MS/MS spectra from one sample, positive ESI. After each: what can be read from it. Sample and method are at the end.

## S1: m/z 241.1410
209.1149 : 100 <C10H18NaO3+ (loss of CH4O)>
241.1413 : 56 <C11H22NaO4+ precursor>
Ion formula probably C11H22NaO4+. Confidence 0.81. Observed at 10.9 min. Collision energy 32.

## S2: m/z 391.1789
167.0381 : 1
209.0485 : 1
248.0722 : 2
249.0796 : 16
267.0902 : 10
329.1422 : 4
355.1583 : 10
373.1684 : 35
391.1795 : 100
Neutral losses: H2O to 373.1684, 2 H2O to 355.1583. Ranked ion formulas (unconfirmed): C19H24FN4O4+ (83% of fragment height). Observed at 10.8 min. Collision energy 32.

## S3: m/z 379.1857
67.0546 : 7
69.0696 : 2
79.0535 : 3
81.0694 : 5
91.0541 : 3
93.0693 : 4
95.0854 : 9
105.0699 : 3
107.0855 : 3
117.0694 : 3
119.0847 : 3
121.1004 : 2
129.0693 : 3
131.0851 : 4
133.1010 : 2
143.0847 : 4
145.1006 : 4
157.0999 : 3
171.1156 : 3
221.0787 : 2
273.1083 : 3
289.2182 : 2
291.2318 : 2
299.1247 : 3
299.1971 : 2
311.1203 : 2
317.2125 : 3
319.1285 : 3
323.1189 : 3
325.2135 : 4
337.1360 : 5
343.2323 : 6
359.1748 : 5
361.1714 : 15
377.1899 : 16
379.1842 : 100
Fragments with one fitting formula: 133.1010 C10H13+, 131.0851 C10H11+, 117.0694 C9H9+, 107.0855 C8H11+, 105.0699 C8H9+, 95.0854 C7H11+, 91.0541 C7H7+, 81.0694 C6H9+, 69.0696 C5H9+, 67.0546 C5H7+. Commonly read as 91.0541 (benzyl or tropylium), though other structures fit. The spectrum may be mixed. Observed at 10.8 min. Collision energy 32.

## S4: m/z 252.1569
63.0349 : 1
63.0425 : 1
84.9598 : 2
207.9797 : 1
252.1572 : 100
The ion is C12H23NNaO3+. Another ion of the same compound would help confirm this. Observed at 10.8 min. Collision energy 32.

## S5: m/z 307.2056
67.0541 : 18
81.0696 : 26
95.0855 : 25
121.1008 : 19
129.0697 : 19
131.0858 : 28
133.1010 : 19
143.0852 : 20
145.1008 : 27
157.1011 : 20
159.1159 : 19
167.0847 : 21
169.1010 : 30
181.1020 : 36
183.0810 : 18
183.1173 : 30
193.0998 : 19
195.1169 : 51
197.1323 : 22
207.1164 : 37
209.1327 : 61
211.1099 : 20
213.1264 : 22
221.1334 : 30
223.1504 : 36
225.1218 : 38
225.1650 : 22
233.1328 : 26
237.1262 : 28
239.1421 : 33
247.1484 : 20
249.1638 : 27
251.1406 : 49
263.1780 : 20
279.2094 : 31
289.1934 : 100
Neutral losses: C5H8 to 239.1421. Fragments with one fitting formula: 169.1010 C13H13+, 157.1011 C12H13+, 145.1008 C11H13+, 143.0852 C11H11+, 133.1010 C10H13+, 131.0858 C10H11+, 129.0697 C10H9+, 121.1008 C9H13+, 95.0855 C7H11+, 81.0696 C6H9+, 67.0541 C5H7+. Observed at 11.0 min. Collision energy 32.

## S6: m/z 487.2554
67.0542 : 7 <C5H7+>
79.0544 : 9 <C6H7+>
81.0701 : 12 <C6H9+>
91.0542 : 6 <C7H7+>
93.0699 : 12 <C7H9+>
105.0702 : 8 <C8H9+>
107.0492 : 5 <C7H7O+>
107.0851 : 6 <C8H11+>
117.0709 : 7 <C9H9+>
119.0858 : 7 <C9H11+>
129.0701 : 4 <C10H9+>
131.0853 : 9 <C10H11+>
133.0651 : 8 <C9H9O+>
133.1013 : 5 <C10H13+>
135.0812 : 5 <C9H11O+>
145.0652 : 5 <C10H9O+>
145.1015 : 4 <C11H13+>
147.0805 : 5 <C10H11O+>
147.1184 : 4
153.0407 : 27 <C5H5N4O2+>
159.0811 : 9 <C11H11O+>
173.1330 : 5 <C13H17+>
183.1177 : 5 <C14H15+>
187.1491 : 5 <C14H19+>
191.1447 : 8
197.1324 : 5 <C15H17+>
201.1278 : 4 <C14H17O+>
203.1440 : 6 <C14H19O+>
207.1165 : 4 <C16H15+>
215.1432 : 21 <C15H19O+>
275.1997 : 12 <C16H25N3O+•>
281.1894 : 14 <C20H25O+>
299.2012 : 33 <C20H27O2+>
451.2349 : 7 <C25H31N4O4+ (loss of 2 H2O)>
469.2450 : 100 <C25H33N4O5+ (loss of H2O)>
487.2625 : 6
Ion formula probably C25H35N4O6+. Confidence 0.77. Observed at 10.9 min. Collision energy 32.

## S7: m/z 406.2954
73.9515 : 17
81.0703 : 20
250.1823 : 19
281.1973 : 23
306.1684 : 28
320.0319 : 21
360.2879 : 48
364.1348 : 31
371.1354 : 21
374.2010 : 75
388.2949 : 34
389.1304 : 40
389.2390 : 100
The ion is C24H40NO4+. A better scan would help confirm this. The spectrum may be mixed. Observed at 10.9 min. Collision energy 32.

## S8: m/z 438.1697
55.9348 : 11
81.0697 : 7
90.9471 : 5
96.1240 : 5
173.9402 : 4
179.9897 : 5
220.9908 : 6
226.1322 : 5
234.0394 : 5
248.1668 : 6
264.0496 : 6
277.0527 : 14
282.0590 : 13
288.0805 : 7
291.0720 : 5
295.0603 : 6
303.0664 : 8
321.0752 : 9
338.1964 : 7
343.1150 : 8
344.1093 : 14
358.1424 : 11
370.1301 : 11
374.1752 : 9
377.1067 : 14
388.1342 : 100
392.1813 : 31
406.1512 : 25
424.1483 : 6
Fragments with one fitting formula: 81.0697 C6H9+. Ranked ion formulas (unconfirmed): C20H28N3O6S+ (67% of fragment height). Observed at 10.8 min. Collision energy 32.

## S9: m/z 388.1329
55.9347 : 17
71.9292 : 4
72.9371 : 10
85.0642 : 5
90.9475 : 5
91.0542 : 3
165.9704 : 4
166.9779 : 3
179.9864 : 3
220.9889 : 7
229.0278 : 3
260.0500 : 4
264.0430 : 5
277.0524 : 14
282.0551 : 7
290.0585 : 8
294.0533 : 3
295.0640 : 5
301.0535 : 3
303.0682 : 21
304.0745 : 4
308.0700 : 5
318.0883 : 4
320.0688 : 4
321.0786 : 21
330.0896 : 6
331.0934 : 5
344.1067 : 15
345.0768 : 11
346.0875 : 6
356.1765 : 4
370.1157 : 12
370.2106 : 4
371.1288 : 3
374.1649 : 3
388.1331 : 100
Probably not a sample metabolite as such: iron adduct ion, FeC17H31NO3Cl+. Confidence 0.81. Observed at 10.8 min. Collision energy 32.

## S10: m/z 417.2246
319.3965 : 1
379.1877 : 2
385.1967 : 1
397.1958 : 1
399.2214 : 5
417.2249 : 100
The ion is C22H34NaO6+. A better scan would help confirm this. Observed at 10.8 min. Collision energy 32.

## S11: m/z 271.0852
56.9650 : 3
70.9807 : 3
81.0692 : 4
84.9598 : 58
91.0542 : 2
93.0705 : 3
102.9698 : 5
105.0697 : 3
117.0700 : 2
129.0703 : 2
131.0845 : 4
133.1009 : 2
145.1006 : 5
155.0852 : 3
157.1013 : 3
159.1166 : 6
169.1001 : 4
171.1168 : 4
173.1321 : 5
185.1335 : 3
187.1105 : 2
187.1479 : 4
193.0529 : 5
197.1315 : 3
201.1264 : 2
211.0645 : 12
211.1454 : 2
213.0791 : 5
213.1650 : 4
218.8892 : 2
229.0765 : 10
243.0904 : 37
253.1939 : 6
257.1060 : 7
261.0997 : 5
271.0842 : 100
Neutral losses: CO to 243.0904, C2H4O2 to 211.0645. Observed at 10.9 min. Collision energy 32.

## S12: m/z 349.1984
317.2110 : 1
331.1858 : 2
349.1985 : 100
Ion formula probably C18H30NaO5+. A better scan would help confirm this. Observed at 10.9 min. Collision energy 32.

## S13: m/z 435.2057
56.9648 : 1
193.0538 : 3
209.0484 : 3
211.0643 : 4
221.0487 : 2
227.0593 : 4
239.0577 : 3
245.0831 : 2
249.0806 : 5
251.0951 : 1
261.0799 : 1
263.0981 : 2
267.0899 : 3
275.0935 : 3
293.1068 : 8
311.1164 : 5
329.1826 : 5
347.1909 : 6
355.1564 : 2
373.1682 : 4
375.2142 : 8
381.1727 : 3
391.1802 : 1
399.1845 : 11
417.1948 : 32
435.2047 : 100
Neutral losses: H2O to 417.1948, 2 H2O to 399.1845. Ranked ion formulas (unconfirmed): C21H31N4O4S+ (88% of fragment height). Observed at 10.9 min. Collision energy 32.

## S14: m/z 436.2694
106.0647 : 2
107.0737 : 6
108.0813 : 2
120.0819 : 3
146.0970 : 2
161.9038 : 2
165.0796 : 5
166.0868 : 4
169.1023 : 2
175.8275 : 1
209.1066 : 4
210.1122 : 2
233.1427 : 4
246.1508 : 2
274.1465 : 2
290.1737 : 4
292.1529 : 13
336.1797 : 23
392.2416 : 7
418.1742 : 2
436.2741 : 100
Fragments with one fitting formula: 166.0868 C9H12NO2+, 146.0970 C10H12N+, 108.0813 C7H10N+, 106.0647 C7H8N+. Observed at 10.9 min. Collision energy 32.

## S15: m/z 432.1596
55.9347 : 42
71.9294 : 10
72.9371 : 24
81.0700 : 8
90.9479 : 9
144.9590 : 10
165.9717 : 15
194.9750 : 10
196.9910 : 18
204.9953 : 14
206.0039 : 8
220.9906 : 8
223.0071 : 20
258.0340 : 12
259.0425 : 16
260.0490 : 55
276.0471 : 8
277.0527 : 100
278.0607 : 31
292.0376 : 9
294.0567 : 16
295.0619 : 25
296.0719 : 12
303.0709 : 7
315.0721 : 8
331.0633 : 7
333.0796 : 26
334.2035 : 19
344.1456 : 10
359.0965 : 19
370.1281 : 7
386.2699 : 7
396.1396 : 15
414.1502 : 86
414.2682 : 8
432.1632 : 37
Neutral losses: H2O to 414.1502, 2 H2O to 396.1396. Fragments with one fitting formula: 81.0700 C6H9+. Observed at 11.0 min. Collision energy 32.

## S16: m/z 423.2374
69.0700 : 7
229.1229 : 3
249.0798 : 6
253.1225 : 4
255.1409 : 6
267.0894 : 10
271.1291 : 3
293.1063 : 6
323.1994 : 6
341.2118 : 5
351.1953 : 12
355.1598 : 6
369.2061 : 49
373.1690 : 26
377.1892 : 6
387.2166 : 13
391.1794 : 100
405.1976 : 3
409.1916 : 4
Neutral losses: 2 H2O to 387.2166, 3 H2O to 369.2061. Fragments with one fitting formula: 69.0700 C5H9+. Observed at 10.8 min. Collision energy 32.

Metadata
MS platform: Thermo Q Exactive HF-X Orbitrap
Study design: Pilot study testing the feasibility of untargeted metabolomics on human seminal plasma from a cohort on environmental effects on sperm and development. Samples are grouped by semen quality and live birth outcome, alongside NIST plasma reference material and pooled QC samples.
Run type: pooled QC
Sample metadata: material: Seminal plasma; chromatography: Reversed phase; Acquity UPLC HSS T3 C18 (100 x 2.1mm, 1.8um)
Title: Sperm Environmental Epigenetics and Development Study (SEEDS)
